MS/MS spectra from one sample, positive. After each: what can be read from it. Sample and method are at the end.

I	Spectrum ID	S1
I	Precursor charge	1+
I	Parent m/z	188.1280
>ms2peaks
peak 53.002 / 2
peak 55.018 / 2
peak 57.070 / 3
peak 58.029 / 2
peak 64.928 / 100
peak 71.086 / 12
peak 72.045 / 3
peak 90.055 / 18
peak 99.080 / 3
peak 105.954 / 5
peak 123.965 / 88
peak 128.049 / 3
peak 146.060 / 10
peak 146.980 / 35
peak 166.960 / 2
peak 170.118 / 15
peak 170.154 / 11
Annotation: Low-mass fragments fit 170.118 C9H16NO2+, 90.055 C3H8NO2+, 71.086 C5H11+. Formula: undetermined. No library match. It comes off at 4.2 min.

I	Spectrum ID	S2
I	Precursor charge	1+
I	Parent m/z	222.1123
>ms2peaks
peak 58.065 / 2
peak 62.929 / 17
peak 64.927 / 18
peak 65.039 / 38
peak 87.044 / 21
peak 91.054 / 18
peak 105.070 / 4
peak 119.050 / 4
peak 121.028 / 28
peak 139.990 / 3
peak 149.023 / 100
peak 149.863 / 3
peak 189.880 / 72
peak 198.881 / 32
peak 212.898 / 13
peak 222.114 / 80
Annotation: Low-mass fragments fit 121.028 C7H5O2+, 91.054 C7H7+, 87.044 C4H7O2+, 65.039 C5H5+. Formula: undetermined. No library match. It comes off at 4.2 min.

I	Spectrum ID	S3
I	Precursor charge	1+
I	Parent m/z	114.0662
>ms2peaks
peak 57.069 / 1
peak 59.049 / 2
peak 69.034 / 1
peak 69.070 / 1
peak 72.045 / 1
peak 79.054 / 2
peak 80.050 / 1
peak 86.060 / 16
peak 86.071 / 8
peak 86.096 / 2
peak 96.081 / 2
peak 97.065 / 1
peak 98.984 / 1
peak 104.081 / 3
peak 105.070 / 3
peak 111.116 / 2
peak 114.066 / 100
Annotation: Low-mass fragments fit 97.065 C6H9O+, 86.071 C3H8N3+, 86.060 C4H8NO+, 72.045 C3H6NO+, 69.070 C5H9+, 69.034 C4H5O+, 59.049 C3H7O+. Formula: undetermined. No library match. It comes off at 4.2 min.

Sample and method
Sample origin: Homo sapiens
MS platform: Q Exactive
Study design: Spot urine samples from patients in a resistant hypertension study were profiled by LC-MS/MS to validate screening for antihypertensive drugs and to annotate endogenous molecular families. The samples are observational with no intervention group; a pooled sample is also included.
Method: pHILIC, Q Exactive, positive mode MS/MS
Material: urine
Extract: chloroform/methanol/water (1:3:1)
Smoking: ExSmoker
Clinical group: resistant hypertension patients
Project: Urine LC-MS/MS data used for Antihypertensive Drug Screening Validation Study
